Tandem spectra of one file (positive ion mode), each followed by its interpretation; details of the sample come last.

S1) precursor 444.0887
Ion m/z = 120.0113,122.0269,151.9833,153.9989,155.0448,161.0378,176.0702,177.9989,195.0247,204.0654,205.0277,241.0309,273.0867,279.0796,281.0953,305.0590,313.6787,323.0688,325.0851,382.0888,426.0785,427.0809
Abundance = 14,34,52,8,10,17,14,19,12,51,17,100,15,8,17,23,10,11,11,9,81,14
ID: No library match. Candidate ion formulas, none certain: C17H22N3O7S2+ 0.63. The first would be C17H21N3O7S2 as [M+H]+. If C17H22N3O7S2+: assigned ions: 426.0785 C17H20N3O6S2+, 382.0888 C16H20N3O4S2+, 325.0851 C14H17N2O5S+, 323.0688 C14H15N2O5S+, 305.0590 C14H13N2O4S+, 281.0953 C13H17N2O3S+, 279.0796 C13H15N2O3S+, 273.0867 C14H13N2O4+, 204.0654 C11H10NO3+, 176.0702 C10H10NO2+, 155.0448 C6H7N2O3+, 122.0269 C3H8NO2S+, 120.0113 C3H6NO2S+. Neutral losses: H2O to 426.0785. tR 101 s.

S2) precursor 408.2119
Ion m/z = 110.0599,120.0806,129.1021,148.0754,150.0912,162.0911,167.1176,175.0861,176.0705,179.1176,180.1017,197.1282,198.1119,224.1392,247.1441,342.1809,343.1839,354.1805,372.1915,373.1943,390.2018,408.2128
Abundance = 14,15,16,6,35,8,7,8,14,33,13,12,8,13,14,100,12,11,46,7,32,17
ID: Tentative composition C20H30N3O6+. Another ion of the same compound would help confirm this. Estimated probability 0.51. tR 137 s.
Fragment ions: m/z 408.2128 precursor; m/z 390.2018 C20H28N3O5+; m/z 372.1915 C20H26N3O4+; m/z 354.1805 C20H24N3O3+; m/z 342.1809 C19H24N3O3+; m/z 247.1441 C14H19N2O2+; m/z 224.1392 C11H18N3O2+; m/z 198.1119 C10H16NO3+; m/z 197.1282 C10H17N2O2+; m/z 180.1017 C10H14NO2+; m/z 179.1176 C10H15N2O+; m/z 176.0705 C10H10NO2+; m/z 175.0861 C10H11N2O+; m/z 167.1176 C9H15N2O+; m/z 162.0911 C10H12NO+; m/z 150.0912 C9H12NO+; m/z 148.0754 C9H10NO+; m/z 129.1021 C6H13N2O+; m/z 120.0806 C8H10N+; m/z 110.0599 C6H8NO+

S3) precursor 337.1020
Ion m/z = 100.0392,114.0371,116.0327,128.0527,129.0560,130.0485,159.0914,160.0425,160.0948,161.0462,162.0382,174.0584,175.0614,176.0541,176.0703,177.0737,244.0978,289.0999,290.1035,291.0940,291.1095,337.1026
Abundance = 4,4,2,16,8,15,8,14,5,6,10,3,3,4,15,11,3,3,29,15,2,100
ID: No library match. No confident formula. Neutral losses: CH4S to 289.0999. By mass alone: 159.0914 C10H11N2+, 100.0392 C4H6NO2+. Commonly read as 159.0914 (tryptophan immonium), though other structures fit. tR 137 s.

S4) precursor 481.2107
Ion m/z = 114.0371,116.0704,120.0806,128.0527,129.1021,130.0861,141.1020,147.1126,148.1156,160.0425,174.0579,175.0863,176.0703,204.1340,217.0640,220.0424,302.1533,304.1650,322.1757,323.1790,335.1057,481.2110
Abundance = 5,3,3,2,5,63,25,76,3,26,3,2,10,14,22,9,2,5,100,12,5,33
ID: [M+H]+ of C22H32N4O6S; best candidate, uncertain: penicilloyl polylysine, CC1(C)SC(C(NC(=O)Cc2ccccc2)C(=O)NCCCCC(N)C(=O)O)NC1C(=O)O. Likely class: Carboxylic acids and derivatives. Estimated probability 0.52. tR 148 s.
Candidates for C22H32N4O6S [M+H]+, with the chance of each: 52% penicilloyl polylysine, CC1(C)SC(C(NC(=O)Cc2ccccc2)C(=O)NCCCCC(N)C(=O)O)NC1C(=O)O; 48% none of these
Fragment ions: m/z 481.2110 precursor; m/z 335.1057 C16H19N2O4S+; m/z 322.1757 C16H24N3O4+; m/z 304.1650 C16H22N3O3+; m/z 220.0424 C11H10NO2S+; m/z 204.1340 C8H18N3O3+; m/z 176.0703 C10H10NO2+; m/z 160.0425 C6H10NO2S+; m/z 147.1126 C6H15N2O2+; m/z 141.1020 C7H13N2O+; m/z 130.0861 C6H12NO2+; m/z 129.1021 C6H13N2O+; m/z 114.0371 C5H8NS+

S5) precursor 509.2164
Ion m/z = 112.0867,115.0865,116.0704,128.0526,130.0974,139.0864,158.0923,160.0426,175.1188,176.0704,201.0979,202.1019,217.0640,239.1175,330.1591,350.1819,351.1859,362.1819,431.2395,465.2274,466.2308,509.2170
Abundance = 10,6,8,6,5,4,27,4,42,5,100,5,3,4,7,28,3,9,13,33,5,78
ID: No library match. No confident formula. Neutral losses: CO2 to 465.2274. By mass alone: 158.0923 C6H12N3O2+, 116.0704 C5H10NO2+, 115.0865 C5H11N2O+, 112.0867 C5H10N3+. tR 149 s.

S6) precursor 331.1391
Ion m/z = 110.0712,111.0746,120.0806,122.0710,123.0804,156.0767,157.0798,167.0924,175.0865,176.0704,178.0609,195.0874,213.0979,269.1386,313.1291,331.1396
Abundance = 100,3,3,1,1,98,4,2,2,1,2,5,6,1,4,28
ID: [M+H]+ of C16H18N4O4; a weak lead is O=C(Cc1ccccc1)NCC(=O)NC(Cc1cnc[nH]1)C(=O)O or something close to it. Likely class: Carboxylic acids and derivatives. Estimated probability 0.50. tR 151 s.
Candidates for C16H18N4O4 [M+H]+, with the chance of each: 18% O=C(Cc1ccccc1)NCC(=O)NC(Cc1cnc[nH]1)C(=O)O; 4% O=C(CCNC(=O)c1ccccc1)NC(Cc1cnc[nH]1)C(=O)O; 78% none of these
Fragment ions: m/z 331.1396 precursor; m/z 313.1291 C16H17N4O3+; m/z 213.0979 C8H13N4O3+; m/z 195.0874 C8H11N4O2+; m/z 156.0767 C6H10N3O2+; m/z 110.0712 C5H8N3+

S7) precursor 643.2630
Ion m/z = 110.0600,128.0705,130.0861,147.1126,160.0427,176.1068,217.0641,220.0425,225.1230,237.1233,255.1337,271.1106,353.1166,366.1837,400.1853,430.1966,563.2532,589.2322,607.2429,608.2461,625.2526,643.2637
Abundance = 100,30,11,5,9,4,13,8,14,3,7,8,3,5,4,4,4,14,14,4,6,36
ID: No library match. No confident formula. Neutral losses: 2 H2O to 607.2429, 3 H2O to 589.2322. By mass alone: 130.0861 C6H12NO2+, 128.0705 C6H10NO2+, 110.0600 C6H8NO+. tR 154 s.

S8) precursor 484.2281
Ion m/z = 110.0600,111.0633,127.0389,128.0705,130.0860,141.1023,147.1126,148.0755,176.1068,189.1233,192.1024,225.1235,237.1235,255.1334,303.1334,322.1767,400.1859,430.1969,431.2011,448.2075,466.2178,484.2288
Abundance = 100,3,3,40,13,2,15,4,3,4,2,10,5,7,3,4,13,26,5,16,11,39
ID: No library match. Candidate ion formulas, none certain: C22H34N3O9+ 0.73. The first would be C22H33N3O9 as [M+H]+. If C22H34N3O9+: fragment formulas: 466.2178 C22H32N3O8+, 448.2075 C22H30N3O7+, 430.1969 C22H28N3O6+, 400.1859 C21H26N3O5+, 255.1334 C12H19N2O4+, 237.1235 C12H17N2O3+, 225.1235 C11H17N2O3+, 189.1233 C8H17N2O3+, 148.0755 C9H10NO+, 147.1126 C6H15N2O2+, 130.0860 C6H12NO2+, 128.0705 C6H10NO2+, 110.0600 C6H8NO+. Neutral losses: H2O to 466.2178, 2 H2O to 448.2075, 3 H2O to 430.1969. tR 155 s.

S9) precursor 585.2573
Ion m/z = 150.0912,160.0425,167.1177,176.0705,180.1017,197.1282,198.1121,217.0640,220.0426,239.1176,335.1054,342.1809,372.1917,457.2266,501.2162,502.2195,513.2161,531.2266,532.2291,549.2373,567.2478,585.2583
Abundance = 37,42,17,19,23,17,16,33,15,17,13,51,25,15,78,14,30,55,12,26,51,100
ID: Likely formula C26H40N4O9S ([M+H]+, ion C26H41N4O9S+). Estimated probability 0.86. tR 156 s.
Candidates for C26H40N4O9S [M+H]+, with the chance of each: 17% CC1(C)SC(C(NC(=O)Cc2ccccc2)C(=O)NCCCCNCC(=O)C(O)C(O)C(O)CO)NC1C(=O)O (in silico); 83% none of these
Fragment ions: m/z 585.2583 precursor; m/z 567.2478 C26H39N4O8S+; m/z 549.2373 C26H37N4O7S+; m/z 531.2266 C26H35N4O6S+; m/z 372.1917 C20H26N3O4+; m/z 342.1809 C19H24N3O3+; m/z 335.1054 C16H19N2O4S+; m/z 220.0426 C11H10NO2S+; m/z 198.1121 C10H16NO3+; m/z 197.1282 C10H17N2O2+; m/z 180.1017 C10H14NO2+; m/z 176.0705 C10H10NO2+; m/z 167.1177 C9H15N2O+; m/z 160.0425 C6H10NO2S+; m/z 150.0912 C9H12NO+

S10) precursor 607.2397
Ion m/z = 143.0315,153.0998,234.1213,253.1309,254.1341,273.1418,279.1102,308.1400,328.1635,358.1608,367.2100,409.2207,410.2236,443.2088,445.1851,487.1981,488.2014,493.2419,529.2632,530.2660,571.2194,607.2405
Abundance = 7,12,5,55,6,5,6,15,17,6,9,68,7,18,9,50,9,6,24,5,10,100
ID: Likely formula C26H40N4O9S ([M+Na]+, ion C26H40N4NaO9S+). Another ion of the same compound would help confirm this. Estimated probability 0.80. tR 158 s.
Fragment ions: m/z 607.2405 precursor; m/z 529.2632 C25H38N4NaO7+; m/z 328.1635 C16H23N3NaO3+; m/z 253.1309 C14H18N2NaO+; m/z 234.1213 C10H17N3NaO2+; m/z 153.0998 C6H14N2NaO+; m/z 143.0315 C4H8NaO4+

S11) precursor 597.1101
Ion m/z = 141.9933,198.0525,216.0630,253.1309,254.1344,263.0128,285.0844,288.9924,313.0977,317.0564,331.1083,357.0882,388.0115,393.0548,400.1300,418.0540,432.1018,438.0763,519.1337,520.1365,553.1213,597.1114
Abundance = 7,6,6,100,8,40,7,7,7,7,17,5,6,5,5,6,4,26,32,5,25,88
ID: [M+Na]+ of C22H30N4O8S3; a weak lead is CC1(C)SC(C(NC(=O)Cc2ccccc2)C(=O)NC(CSSCC(N)C(=O)O)C(=O)O)NC1C(=O)O or something close to it. Likely class: Carboxylic acids and derivatives. Another ion of the same compound would help confirm this. Estimated probability 0.68. tR 160 s.
Fragment ions: m/z 597.1114 precursor; m/z 553.1213 C21H30N4NaO6S3+; m/z 519.1337 C21H28N4NaO6S2+; m/z 438.0763 C16H21N3NaO6S2+; m/z 432.1018 C18H23N3NaO4S2+; m/z 400.1300 C18H23N3NaO4S+; m/z 253.1309 C14H18N2NaO+; m/z 198.0525 C10H9NNaO2+; m/z 141.9933 C3H5NNaO2S+

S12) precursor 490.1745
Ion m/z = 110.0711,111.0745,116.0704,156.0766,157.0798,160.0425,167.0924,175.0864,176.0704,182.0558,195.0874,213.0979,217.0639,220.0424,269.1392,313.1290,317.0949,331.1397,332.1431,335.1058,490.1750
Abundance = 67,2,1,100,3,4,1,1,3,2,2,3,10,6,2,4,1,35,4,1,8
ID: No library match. No confident formula. By mass alone: 156.0766 C6H10N3O2+, 110.0711 C5H8N3+. Commonly read as 110.0711 (histidine immonium), though other structures fit. tR 161 s.

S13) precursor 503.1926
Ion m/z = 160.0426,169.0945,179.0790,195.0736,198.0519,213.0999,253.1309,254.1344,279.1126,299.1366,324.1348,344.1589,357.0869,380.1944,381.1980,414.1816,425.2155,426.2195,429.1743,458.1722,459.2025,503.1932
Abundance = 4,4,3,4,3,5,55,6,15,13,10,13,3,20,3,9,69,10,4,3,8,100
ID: Likely formula C22H32N4O6S ([M+Na]+, ion C22H32N4NaO6S+). Likely class: Carboxylic acids and derivatives. Another ion of the same compound would help confirm this. Estimated probability 0.79. tR 168 s.
Fragment ions: m/z 503.1932 precursor; m/z 459.2025 C21H32N4NaO4S+; m/z 458.1722 C21H29N3NaO5S+; m/z 429.1743 C19H26N4NaO6+; m/z 425.2155 C21H30N4NaO4+; m/z 414.1816 C20H29N3NaO3S+; m/z 380.1944 C20H27N3NaO3+; m/z 299.1366 C15H20N2NaO3+; m/z 253.1309 C14H18N2NaO+; m/z 213.0999 C11H14N2NaO+; m/z 198.0519 C10H9NNaO2+; m/z 195.0736 C7H12N2NaO3+; m/z 179.0790 C7H12N2NaO2+; m/z 169.0945 C6H14N2NaO2+; m/z 160.0426 C6H10NO2S+

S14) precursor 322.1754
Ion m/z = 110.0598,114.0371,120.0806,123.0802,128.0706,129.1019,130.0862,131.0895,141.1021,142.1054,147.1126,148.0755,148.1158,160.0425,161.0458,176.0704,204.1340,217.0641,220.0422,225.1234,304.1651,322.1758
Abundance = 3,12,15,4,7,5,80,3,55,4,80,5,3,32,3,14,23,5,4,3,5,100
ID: [M+H]+ of C16H23N3O4; a weak lead is NCCCCC(NC(=O)CNC(=O)Cc1ccccc1)C(=O)O or something close to it. Likely class: Carboxylic acids and derivatives. Estimated probability 0.54. tR 168 s.
Candidates for C16H23N3O4 [M+H]+, with the chance of each: 54% NCCCCC(NC(=O)CNC(=O)Cc1ccccc1)C(=O)O; 6% NC(CCCCNC(=O)CNC(=O)Cc1ccccc1)C(=O)O; 40% none of these
Fragment ions: m/z 322.1758 precursor; m/z 304.1651 C16H22N3O3+; m/z 204.1340 C8H18N3O3+; m/z 176.0704 C10H10NO2+; m/z 148.0755 C9H10NO+; m/z 147.1126 C6H15N2O2+; m/z 141.1021 C7H13N2O+; m/z 130.0862 C6H12NO2+; m/z 129.1019 C6H13N2O+; m/z 128.0706 C6H10NO2+; m/z 123.0802 C8H11O+; m/z 120.0806 C8H10N+

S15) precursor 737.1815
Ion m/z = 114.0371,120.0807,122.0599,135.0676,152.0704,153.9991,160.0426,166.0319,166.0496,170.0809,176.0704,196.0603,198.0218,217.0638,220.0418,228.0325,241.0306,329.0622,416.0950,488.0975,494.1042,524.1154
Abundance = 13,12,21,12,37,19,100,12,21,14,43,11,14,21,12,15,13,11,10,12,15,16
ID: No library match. No confident formula. By mass alone: 152.0704 C8H10NO2+, 122.0599 C7H8NO+, 120.0807 C8H10N+. tR 169 s.

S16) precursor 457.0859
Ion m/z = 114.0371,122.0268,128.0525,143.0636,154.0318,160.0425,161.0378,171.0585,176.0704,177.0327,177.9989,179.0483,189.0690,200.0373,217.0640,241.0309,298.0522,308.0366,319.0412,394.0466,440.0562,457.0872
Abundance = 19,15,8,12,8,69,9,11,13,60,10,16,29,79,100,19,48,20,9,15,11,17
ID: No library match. Candidate ion formulas, none certain: C13H21N4O12S+ 0.22; C25H17N2O5S+ 0.11; C20H22N2NaO5S2+ 0.10. tR 172 s.

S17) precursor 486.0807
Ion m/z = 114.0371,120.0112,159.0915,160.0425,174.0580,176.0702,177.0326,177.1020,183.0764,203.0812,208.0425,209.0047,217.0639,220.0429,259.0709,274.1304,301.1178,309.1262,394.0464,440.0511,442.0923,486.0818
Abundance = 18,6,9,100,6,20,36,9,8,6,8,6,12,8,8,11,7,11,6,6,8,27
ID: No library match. Candidate ion formulas, none certain: C18H20N3O11S+ 0.77. The first would be C18H19N3O11S as [M+H]+. If C18H20N3O11S+: fragments: 442.0923 C17H20N3O9S+, 301.1178 C16H17N2O4+, 259.0709 C13H11N2O4+, 220.0429 C11H10NO2S+, 208.0425 C10H10NO2S+, 203.0812 C11H11N2O2+, 183.0764 C8H11N2O3+, 177.1020 C10H13N2O+, 176.0702 C10H10NO2+, 174.0580 C7H12NO2S+, 160.0425 C6H10NO2S+, 159.0915 C10H11N2+, 120.0112 C3H6NO2S+, 114.0371 C5H8NS+. tR 173 s.

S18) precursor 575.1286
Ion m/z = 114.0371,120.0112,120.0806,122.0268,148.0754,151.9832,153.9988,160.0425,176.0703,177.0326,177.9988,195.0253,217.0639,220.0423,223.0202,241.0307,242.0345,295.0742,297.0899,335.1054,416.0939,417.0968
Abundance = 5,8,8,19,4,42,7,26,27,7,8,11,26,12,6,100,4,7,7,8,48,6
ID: [M+H]+ of C22H30N4O8S3; probably CC1(C)SC(C(NC(=O)Cc2ccccc2)C(=O)NC(CSSCC(N)C(=O)O)C(=O)O)NC1C(=O)O or a near isomer. Likely class: Carboxylic acids and derivatives. Estimated probability 0.73. tR 175 s.
Candidates for C22H30N4O8S3 [M+H]+, with the chance of each: 73% CC1(C)SC(C(NC(=O)Cc2ccccc2)C(=O)NC(CSSCC(N)C(=O)O)C(=O)O)NC1C(=O)O; 27% none of these
Fragment ions: m/z 416.0939 C16H22N3O6S2+; m/z 220.0423 C11H10NO2S+; m/z 176.0703 C10H10NO2+; m/z 160.0425 C6H10NO2S+; m/z 122.0268 C3H8NO2S+; m/z 120.0806 C8H10N+; m/z 120.0112 C3H6NO2S+; m/z 114.0371 C5H8NS+

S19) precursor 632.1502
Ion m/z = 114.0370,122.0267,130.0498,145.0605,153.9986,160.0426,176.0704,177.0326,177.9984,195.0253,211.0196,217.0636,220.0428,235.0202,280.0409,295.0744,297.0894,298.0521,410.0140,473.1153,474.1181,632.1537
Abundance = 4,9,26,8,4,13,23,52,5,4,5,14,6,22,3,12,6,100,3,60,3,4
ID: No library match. No confident formula. By mass alone: 145.0605 C5H9N2O3+, 130.0498 C5H8NO3+. tR 176 s.

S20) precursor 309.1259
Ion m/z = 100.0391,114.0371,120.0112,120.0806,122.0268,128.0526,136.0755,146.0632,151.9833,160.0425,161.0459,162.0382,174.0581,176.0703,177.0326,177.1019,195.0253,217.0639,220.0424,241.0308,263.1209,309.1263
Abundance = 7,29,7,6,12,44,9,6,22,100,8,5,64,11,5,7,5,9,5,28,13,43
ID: [M+H]+ of C15H20N2O3S; best candidate, uncertain: benzylpenilloic acid, CC1(C)SC(CNC(=O)Cc2ccccc2)NC1C(=O)O. Likely class: Carboxylic acids and derivatives. Estimated probability 0.69. tR 176 s.
Candidates for C15H20N2O3S [M+H]+, with the chance of each: 69% benzylpenilloic acid, CC1(C)SC(CNC(=O)Cc2ccccc2)NC1C(=O)O; 31% none of these
Fragment ions: m/z 309.1263 precursor; m/z 263.1209 C14H19N2OS+; m/z 220.0424 C11H10NO2S+; m/z 217.0639 C8H13N2O3S+; m/z 195.0253 C13H7S+; m/z 177.1019 C10H13N2O+; m/z 177.0326 C5H9N2O3S+; m/z 176.0703 C10H10NO2+; m/z 174.0581 C7H12NO2S+; m/z 160.0425 C6H10NO2S+; m/z 146.0632 C6H12NOS+; m/z 136.0755 C8H10NO+; m/z 128.0526 C6H10NS+; m/z 122.0268 C3H8NO2S+; m/z 120.0806 C8H10N+; m/z 120.0112 C3H6NO2S+; m/z 114.0371 C5H8NS+; m/z 100.0391 C4H6NO2+

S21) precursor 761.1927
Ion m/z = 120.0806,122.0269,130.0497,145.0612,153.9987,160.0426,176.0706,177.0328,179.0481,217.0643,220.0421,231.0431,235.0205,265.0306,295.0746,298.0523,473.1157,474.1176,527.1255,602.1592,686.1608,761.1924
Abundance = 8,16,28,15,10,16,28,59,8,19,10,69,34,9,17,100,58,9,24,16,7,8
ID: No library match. No confident formula. By mass alone: 145.0612 C5H9N2O3+, 130.0497 C5H8NO3+, 120.0806 C8H10N+. tR 183 s.

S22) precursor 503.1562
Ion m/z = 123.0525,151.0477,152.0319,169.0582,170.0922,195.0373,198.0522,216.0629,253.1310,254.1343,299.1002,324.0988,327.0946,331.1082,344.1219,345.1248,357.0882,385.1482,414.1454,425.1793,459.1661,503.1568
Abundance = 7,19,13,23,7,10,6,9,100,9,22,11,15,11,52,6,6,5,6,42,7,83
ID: Likely formula C21H28N4O7S ([M+Na]+, ion C21H28N4NaO7S+). Likely class: Carboxylic acids and derivatives. Another ion of the same compound would help confirm this. Estimated probability 0.88. tR 185 s.
Fragment ions: m/z 503.1568 precursor; m/z 459.1661 C20H28N4NaO5S+; m/z 425.1793 C20H26N4NaO5+; m/z 414.1454 C19H25N3NaO4S+; m/z 385.1482 C17H22N4NaO5+; m/z 357.0882 C16H18N2NaO4S+; m/z 344.1219 C15H19N3NaO5+; m/z 299.1002 C14H16N2NaO4+; m/z 253.1310 C14H18N2NaO+; m/z 216.0629 C10H11NNaO3+; m/z 198.0522 C10H9NNaO2+; m/z 195.0373 C6H8N2NaO4+; m/z 170.0922 C7H12N3O2+; m/z 169.0582 C5H10N2NaO3+; m/z 152.0319 C5H7NNaO3+; m/z 151.0477 C5H8N2NaO2+; m/z 123.0525 C4H8N2NaO+

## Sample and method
Organism: Mus musculus
Acquired on: Q Exactive
Extract: methanol-water (1:1), C18 fractions
Material: primary neuronal culture
Method: Q Exactive, C18 reverse phase, ESI positive, data-dependent MS/MS
Dataset: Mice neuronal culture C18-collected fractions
Tags: Mice neuronal cultures
